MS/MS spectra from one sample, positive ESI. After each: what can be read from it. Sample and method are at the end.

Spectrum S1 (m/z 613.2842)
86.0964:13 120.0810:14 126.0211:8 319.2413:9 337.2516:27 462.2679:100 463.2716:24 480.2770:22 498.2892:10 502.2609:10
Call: Ion formula probably C26H49N2O10S2+. Confidence 0.71. tR 4.6 min.
Annotated peaks: 86.0964 C5H12N+; 462.2679 C22H40NO9+; 498.2892 C23H48NO6S2+
Possible structures for C26H45NO10S2 [M+NH4]+ (probability): 3-Sulfocholyltaurine, CC(CCC(=O)NCCS(=O)(=O)O)C1CCC2C3C(O)CC4CC(OS(=O)(=O)O)CCC4(C)C3CC(O)C12C: 0.38; CC(CCC(=O)NCCS(=O)(=O)O)C1CCC2C3C(OS(=O)(=O)O)CC4CC(O)CCC4(C)C3CC(O)C12C: 0.06; other: 0.56

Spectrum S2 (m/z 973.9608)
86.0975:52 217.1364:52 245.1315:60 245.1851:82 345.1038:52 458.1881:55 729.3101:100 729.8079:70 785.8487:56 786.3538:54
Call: No confident formula. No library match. tR 4.6 min.

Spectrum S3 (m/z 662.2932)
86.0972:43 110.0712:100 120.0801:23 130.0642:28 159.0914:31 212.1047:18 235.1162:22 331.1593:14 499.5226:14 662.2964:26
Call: Fragments with one fitting formula: 159.0914 C10H11N2+, 110.0712 C5H8N3+. No confident formula. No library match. tR 4.6 min.

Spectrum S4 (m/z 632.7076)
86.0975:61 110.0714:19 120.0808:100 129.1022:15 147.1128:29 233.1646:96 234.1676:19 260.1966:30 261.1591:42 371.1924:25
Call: Fragments with one fitting formula: 147.1128 C6H15N2O2+, 129.1022 C6H13N2O+, 110.0714 C5H8N3+. No confident formula. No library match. tR 4.7 min.

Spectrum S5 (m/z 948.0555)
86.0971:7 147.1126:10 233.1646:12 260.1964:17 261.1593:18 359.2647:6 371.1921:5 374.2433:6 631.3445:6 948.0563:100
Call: Fragments with one fitting formula: 147.1126 C6H15N2O2+. No confident formula. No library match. tR 4.7 min.

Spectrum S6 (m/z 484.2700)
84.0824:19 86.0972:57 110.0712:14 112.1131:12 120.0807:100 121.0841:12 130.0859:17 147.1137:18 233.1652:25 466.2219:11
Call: Fragments with one fitting formula: 130.0859 C6H12NO2+, 110.0712 C5H8N3+. No confident formula. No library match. tR 4.7 min.

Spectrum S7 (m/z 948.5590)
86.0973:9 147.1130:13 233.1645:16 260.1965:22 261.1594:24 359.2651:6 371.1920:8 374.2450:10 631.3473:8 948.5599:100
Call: Fragments with one fitting formula: 147.1130 C6H15N2O2+. No confident formula. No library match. tR 4.7 min.

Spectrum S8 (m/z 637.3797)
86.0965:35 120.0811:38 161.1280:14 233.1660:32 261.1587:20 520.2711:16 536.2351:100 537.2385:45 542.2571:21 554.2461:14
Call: Fragments with one fitting formula: 86.0965 C5H12N+. No confident formula. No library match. tR 4.8 min.

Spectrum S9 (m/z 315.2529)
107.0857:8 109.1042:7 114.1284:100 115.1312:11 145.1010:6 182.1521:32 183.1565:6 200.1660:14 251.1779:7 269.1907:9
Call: Ion formula probably C18H35O4+. This ion alone may not settle the call. Much of the strong signal is not assigned to this ion. tR 5.1 min.

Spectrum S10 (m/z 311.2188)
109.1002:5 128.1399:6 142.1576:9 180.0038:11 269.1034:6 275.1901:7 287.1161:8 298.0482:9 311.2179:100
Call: Ion formula C16H32NaO4+; adduct and structure open. This ion alone may not settle the call. tR 5.2 min.

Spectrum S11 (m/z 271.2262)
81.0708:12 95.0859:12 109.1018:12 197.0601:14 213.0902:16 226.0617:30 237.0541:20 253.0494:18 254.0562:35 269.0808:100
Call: Ion formula C16H31O3+; adduct and structure open. This ion alone may not settle the call. Much of the strong signal is not assigned to this ion. tR 5.2 min.

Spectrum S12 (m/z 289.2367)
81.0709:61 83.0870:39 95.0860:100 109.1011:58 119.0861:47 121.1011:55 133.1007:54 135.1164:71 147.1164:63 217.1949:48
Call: Likely formula C16H32O4 ([M+H]+, ion C16H33O4+). Confidence 1.00. tR 5.2 min.
Annotated peaks: 95.0860 C7H11+; 109.1011 C8H13+; 119.0861 C9H11+; 121.1011 C9H13+; 133.1007 C10H13+; 135.1164 C10H15+; 147.1164 C11H15+; 217.1949 C16H25+
Possible structures for C16H32O4 [M+H]+ (probability): 9,16-dihydroxy-palmitic acid, O=C(O)CCCCCCCC(O)CCCCCCCO: 0.06; 10,16-dihydroxyhexadecanoic acid, O=C(O)CCCCCCCCC(O)CCCCCCO: 0.05; 8,16-dihydroxyhexadecanoic acid, O=C(O)CCCCCCC(O)CCCCCCCCO: 0.04; other: 0.85

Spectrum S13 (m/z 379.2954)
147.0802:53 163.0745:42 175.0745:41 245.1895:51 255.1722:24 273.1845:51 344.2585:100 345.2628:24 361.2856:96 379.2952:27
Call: Ion formula probably C22H39N2O3+. Confidence 0.54. tR 5.2 min.
Annotated peaks: 147.0802 C10H11O+; 163.0745 C10H11O2+; 175.0745 C11H11O2+; 245.1895 C17H25O+; 344.2585 C22H34NO2+; 361.2856 C22H37N2O2+; 379.2952 C22H39N2O3+ precursor

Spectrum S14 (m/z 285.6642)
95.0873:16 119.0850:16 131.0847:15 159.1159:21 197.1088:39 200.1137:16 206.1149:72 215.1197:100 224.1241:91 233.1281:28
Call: No confident formula. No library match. tR 5.3 min.

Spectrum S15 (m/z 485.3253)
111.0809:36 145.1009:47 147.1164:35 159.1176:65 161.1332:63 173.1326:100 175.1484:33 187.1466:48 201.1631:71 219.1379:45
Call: Likely formula C30H44O5 ([M+H]+, ion C30H45O5+). Confidence 0.81. tR 5.3 min.
Annotated peaks: 111.0809 C7H11O+; 145.1009 C11H13+; 147.1164 C11H15+; 159.1176 C12H15+; 161.1332 C12H17+; 173.1326 C13H17+; 175.1484 C13H19+; 201.1631 C15H21+; 219.1379 C14H19O2+

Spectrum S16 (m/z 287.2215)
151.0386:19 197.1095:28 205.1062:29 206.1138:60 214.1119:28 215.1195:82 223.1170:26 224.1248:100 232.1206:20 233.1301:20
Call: No confident formula. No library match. tR 5.3 min.

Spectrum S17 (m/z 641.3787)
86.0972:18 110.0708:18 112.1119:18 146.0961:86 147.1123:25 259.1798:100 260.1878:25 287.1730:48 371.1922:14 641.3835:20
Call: Fragments with one fitting formula: 147.1123 C6H15N2O2+, 146.0961 C10H12N+, 112.1119 C7H14N+, 110.0708 C5H8N3+. No confident formula. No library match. tR 5.5 min.

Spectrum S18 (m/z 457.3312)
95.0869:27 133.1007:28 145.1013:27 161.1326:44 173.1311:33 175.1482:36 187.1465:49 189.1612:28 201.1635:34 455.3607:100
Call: Ion formula probably C29H45O4+. Confidence 0.81. tR 5.6 min.
Annotated peaks: 133.1007 C10H13+; 145.1013 C11H13+; 161.1326 C12H17+; 175.1482 C13H19+; 201.1635 C15H21+

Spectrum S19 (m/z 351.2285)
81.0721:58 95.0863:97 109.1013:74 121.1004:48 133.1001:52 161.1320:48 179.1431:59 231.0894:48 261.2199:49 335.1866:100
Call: Fragments with one fitting formula: 161.1320 C12H17+, 121.1004 C9H13+, 109.1013 C8H13+. No confident formula. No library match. tR 5.9 min.

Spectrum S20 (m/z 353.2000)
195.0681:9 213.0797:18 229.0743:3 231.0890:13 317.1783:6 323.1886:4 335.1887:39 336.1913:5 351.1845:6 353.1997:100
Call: Neutral losses: H2O to 335.1887, 2 H2O to 317.1783. No confident formula. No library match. tR 5.9 min.

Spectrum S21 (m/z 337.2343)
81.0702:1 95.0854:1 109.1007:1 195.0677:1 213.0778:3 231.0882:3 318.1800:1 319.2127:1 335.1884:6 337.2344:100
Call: Ion formula probably C18H34NaO4+. tR 5.9 min.

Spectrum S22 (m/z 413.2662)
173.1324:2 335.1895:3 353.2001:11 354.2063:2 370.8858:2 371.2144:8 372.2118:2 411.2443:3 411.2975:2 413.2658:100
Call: Ion formula C24H38NaO4+; adduct and structure open. This scan alone may not settle the call. tR 6.0 min.

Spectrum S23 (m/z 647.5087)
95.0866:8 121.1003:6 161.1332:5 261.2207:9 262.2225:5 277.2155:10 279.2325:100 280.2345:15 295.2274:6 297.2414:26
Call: Ion formula probably C36H71O9+. Confidence 0.57. tR 6.4 min.
Annotated peaks: 121.1003 C9H13+; 161.1332 C12H17+; 261.2207 C18H29O+; 277.2155 C18H29O2+; 279.2325 C18H31O2+; 295.2274 C18H31O3+; 297.2414 C18H33O3+

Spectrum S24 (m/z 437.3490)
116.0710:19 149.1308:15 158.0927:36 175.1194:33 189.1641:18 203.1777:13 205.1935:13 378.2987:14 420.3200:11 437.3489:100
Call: Probably FA 18:2 amide of arginine, C24H44N4O3, as [M+H]+. Confidence 0.77. tR 6.5 min.
Annotated peaks: 116.0710 C5H10NO2+; 158.0927 C6H12N3O2+; 175.1194 C6H15N4O2+; 189.1641 C14H21+; 378.2987 C23H40NO3+; 420.3200 C24H42N3O3+; 437.3489 C24H45N4O3+ precursor

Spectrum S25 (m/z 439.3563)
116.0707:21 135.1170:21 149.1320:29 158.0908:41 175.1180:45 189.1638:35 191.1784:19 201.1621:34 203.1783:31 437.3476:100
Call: Ion formula C30H47O2+; adduct and structure open. tR 6.5 min.

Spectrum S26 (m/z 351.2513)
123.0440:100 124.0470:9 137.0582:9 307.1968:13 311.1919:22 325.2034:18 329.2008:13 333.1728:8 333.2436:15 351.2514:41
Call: Fragments with one fitting formula: 123.0440 C7H7O2+. Tentative formulas, best first: C21H35O4+ (29% of fragment height). Top candidate: [M+H]+ of C21H34O4. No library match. tR 6.8 min.

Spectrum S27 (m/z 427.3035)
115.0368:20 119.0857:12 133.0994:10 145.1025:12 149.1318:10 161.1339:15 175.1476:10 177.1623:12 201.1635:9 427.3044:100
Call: Fragments with one fitting formula: 149.1318 C11H17+, 119.0857 C9H11+. No confident formula. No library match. tR 6.9 min.

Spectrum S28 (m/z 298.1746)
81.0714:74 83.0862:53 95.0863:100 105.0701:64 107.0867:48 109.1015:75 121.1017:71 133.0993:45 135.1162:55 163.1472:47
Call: Fragments with one fitting formula: 135.1162 C10H15+, 109.1015 C8H13+, 105.0701 C8H9+. No confident formula. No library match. tR 6.9 min.

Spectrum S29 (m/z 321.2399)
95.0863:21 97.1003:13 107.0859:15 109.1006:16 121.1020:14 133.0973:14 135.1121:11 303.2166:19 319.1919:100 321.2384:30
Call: Ion formula C18H34NaO3+; adduct and structure open. This ion alone may not settle the call. tR 7.0 min.

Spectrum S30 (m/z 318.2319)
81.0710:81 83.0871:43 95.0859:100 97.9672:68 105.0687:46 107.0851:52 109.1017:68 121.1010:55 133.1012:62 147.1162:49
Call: Fragments with one fitting formula: 109.1017 C8H13+, 107.0851 C8H11+, 95.0859 C7H11+. No confident formula. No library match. tR 7.0 min.

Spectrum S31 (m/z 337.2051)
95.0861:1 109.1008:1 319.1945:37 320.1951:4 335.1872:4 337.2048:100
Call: Neutral losses: H2O to 319.1945. Tentative formulas, best first: C17H29N4OS+ (51% of fragment height). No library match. tR 7.0 min.

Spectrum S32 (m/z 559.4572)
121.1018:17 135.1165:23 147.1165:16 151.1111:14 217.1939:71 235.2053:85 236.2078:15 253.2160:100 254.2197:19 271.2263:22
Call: Ion formula probably C32H63O7+. Confidence 0.53. tR 7.0 min.
Annotated peaks: 121.1018 C9H13+; 135.1165 C10H15+; 147.1165 C11H15+; 151.1111 C10H15O+; 217.1939 C16H25+; 235.2053 C16H27O+; 253.2160 C16H29O2+; 271.2263 C16H31O3+
Possible structures for C32H62O7 [M+H]+ (probability): O=C(O)CCCCCCCCC(O)CCCCCCOC(=O)CCCCCCCCC(O)CCCCCCO: 0.07; O=C(O)CCCCCCCCC(CCCCCCO)OC(=O)CCCCCCCCC(O)CCCCCCO: 0.06; other: 0.87

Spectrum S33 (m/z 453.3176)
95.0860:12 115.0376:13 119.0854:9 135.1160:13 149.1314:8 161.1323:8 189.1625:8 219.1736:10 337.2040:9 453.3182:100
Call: Likely formula C24H46O6 ([M+Na]+, ion C24H46NaO6+). This scan alone may not settle the call. Confidence 0.75. tR 7.2 min.
Annotated peaks: 95.0860 C7H11+; 119.0854 C9H11+; 135.1160 C10H15+; 149.1314 C11H17+; 161.1323 C12H17+; 219.1736 C15H23O+; 453.3182 C24H46NaO6+ precursor

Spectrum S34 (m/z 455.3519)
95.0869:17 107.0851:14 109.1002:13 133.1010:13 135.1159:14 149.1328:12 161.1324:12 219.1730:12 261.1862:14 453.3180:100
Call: Ion formula C30H47O3+; adduct and structure open. This scan alone may not settle the call. tR 7.2 min.

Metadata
Source: Mus musculus
Acquired on: maXis
Preparation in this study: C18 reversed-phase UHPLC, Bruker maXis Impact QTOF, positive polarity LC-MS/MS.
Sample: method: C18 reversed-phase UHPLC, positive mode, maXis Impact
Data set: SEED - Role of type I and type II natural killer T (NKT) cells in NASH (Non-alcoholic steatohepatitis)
